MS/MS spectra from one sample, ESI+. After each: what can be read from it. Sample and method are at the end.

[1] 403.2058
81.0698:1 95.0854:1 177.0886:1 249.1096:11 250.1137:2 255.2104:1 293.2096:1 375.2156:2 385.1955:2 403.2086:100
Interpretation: Neutral losses: H2O to 385.1955. Fragments with one fitting formula: 95.0854 C7H11+, 81.0698 C6H9+. Elutes at 288 s.

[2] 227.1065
91.0542:34[C7H7+] 117.0698:41[C9H9+] 121.0647:20[C8H9O+] 123.0439:8[C7H7O2+] 129.0698:7[C10H9+ loss of C5H6O2] 135.0439:7[C8H7O2+ loss of C7H8] 143.0854:10[C11H11+ loss of C4H4O2] 149.0596:32[C9H9O2+ loss of C6H6] 167.0854:11[C13H11+ loss of C2H4O2] 227.1066:100[C15H15O2+ precursor]
Interpretation: [M+H]+ of C15H14O2; best candidate, uncertain: Pinosylvin methyl ether, COc1cc(O)cc(C=Cc2ccccc2)c1. Class: Stilbenes. (p = 0.65). Elutes at 262 s.
Structure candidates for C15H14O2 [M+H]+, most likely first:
  Pinosylvin methyl ether, COc1cc(O)cc(C=Cc2ccccc2)c1 (0.65)
  C=C1C(OC)=CC(=O)C1C=Cc1ccccc1 (0.04)
  5-methoxy-2-[(E)-2-phenylethenyl]phenol, COc1ccc(C=Cc2ccccc2)c(O)c1 (0.03)
  not listed (0.28)

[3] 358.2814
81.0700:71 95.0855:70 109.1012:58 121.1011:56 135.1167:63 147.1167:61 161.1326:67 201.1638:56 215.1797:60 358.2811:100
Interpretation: Fragments with one fitting formula: 161.1326 C12H17+, 147.1167 C11H15+, 135.1167 C10H15+, 121.1011 C9H13+, 109.1012 C8H13+, 95.0855 C7H11+, 81.0700 C6H9+. Elutes at 254 s.

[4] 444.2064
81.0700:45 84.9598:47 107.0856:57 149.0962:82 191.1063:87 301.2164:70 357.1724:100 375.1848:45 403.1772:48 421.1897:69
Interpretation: Fragments with one fitting formula: 107.0856 C8H11+, 81.0700 C6H9+. Elutes at 291 s.

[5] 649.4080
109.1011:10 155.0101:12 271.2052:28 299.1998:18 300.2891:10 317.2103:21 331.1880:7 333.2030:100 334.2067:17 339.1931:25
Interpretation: Fragments with one fitting formula: 109.1011 C8H13+. Elutes at 308 s.

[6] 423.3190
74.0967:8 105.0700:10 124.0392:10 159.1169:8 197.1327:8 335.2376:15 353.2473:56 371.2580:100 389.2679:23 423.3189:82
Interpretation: Composition C22H44N2NaO4+; not identified further. This ion alone may not settle the call. Much of the strong signal is not assigned to this ion. Elutes at 248 s.

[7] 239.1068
56.9652:7 81.0699:5[C6H9+] 91.0539:8[C7H7+] 95.0854:5 115.0541:22[C9H7+] 120.0332:8 161.0595:11[C10H9O2+ loss of C6H6] 173.0902:5 211.1113:7[C15H15O+ loss of CO] 239.1064:100[C16H15O2+ precursor]
Interpretation: Tentative composition C16H15O2+. (p = 0.77). Elutes at 254 s.

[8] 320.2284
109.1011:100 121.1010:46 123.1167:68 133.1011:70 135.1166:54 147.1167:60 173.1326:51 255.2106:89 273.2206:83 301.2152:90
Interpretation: Tentative composition C20H31O3+. What was isolated is the M+1 isotope of that ion. (p = 0.78). Elutes at 295 s.

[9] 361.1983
69.0702:3[C5H9+] 81.0699:4[C6H9+] 95.0856:5[C7H11+] 109.1010:4[C8H13+] 125.0957:3[C8H13O+] 133.1012:3[C10H13+] 149.0597:5[C9H9O2+] 299.2003:4[C18H28NaO2+ loss of CH2O3] 317.1745:13 361.1982:100[C19H30NaO5+ precursor]
Interpretation: Tentative composition C19H30NaO5+. This ion alone may not settle the call. (p = 0.72). Elutes at 243 s.

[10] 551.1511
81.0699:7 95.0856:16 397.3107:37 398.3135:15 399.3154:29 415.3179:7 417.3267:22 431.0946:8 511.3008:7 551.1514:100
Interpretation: Fragments with one fitting formula: 95.0856 C7H11+, 81.0699 C6H9+. Elutes at 263 s.

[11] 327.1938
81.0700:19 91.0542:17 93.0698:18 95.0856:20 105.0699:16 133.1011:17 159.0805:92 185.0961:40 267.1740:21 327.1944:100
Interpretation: Neutral losses: C2H4O2 to 267.1740. Fragments with one fitting formula: 133.1011 C10H13+, 105.0699 C8H9+, 95.0856 C7H11+, 93.0698 C7H9+, 91.0542 C7H7+, 81.0700 C6H9+. Ranked ion formulas (unconfirmed): C21H27O3+ (score 0.49, explains 96%). Elutes at 282 s.

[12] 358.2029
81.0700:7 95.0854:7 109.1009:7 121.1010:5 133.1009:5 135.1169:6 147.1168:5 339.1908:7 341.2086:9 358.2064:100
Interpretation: Fragments with one fitting formula: 147.1168 C11H15+, 135.1169 C10H15+, 133.1009 C10H13+, 121.1010 C9H13+, 109.1009 C8H13+, 95.0854 C7H11+, 81.0700 C6H9+. Elutes at 273 s.

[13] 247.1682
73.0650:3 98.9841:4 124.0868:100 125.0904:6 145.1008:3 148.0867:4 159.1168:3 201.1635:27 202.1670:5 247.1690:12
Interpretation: Tentative composition C16H23O2+. Possibly formed in the source. Elutes at 294 s.

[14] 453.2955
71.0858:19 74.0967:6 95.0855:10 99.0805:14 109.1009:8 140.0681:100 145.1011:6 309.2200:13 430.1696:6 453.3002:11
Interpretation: Tentative composition C27H42NaO4+. This ion alone may not settle the call. Much of the strong signal is not assigned to this ion. Elutes at 293 s.

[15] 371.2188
81.0700:3[C6H9+] 95.0854:3[C7H11+] 109.1010:2[C8H13+] 121.1010:2[C9H13+] 211.1482:2[C16H19+] 235.1698:2[C15H23O2+] 253.1947:16[C19H25+] 271.2054:2[C19H27O+] 313.2156:3 371.2191:100[C21H32NaO4+ precursor]
Interpretation: Likely formula C21H32O4 ([M+Na]+, ion C21H32NaO4+). This ion alone may not settle the call. (p = 0.83). Elutes at 309 s.

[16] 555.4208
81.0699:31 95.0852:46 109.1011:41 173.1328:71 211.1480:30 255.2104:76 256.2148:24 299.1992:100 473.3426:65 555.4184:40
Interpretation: Fragments with one fitting formula: 173.1328 C13H17+, 109.1011 C8H13+, 95.0852 C7H11+, 81.0699 C6H9+. Ranked ion formulas (unconfirmed): C39H55O2+ (score 0.33, explains 92%). Elutes at 280 s.

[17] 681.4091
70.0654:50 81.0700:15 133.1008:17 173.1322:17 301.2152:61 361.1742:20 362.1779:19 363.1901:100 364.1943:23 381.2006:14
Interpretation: Fragments with one fitting formula: 173.1322 C13H17+, 133.1008 C10H13+, 81.0700 C6H9+, 70.0654 C4H8N+. Elutes at 299 s.

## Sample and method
Organism or sample type: Mus musculus
MS platform: Q Exactive
Study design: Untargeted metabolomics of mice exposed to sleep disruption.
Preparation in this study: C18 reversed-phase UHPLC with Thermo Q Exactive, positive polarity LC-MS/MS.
Treatment: sleep disruption (group not specified)
Method: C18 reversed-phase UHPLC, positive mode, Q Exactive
Strain: C57BL/6N
Data set: ONR MouseStudy
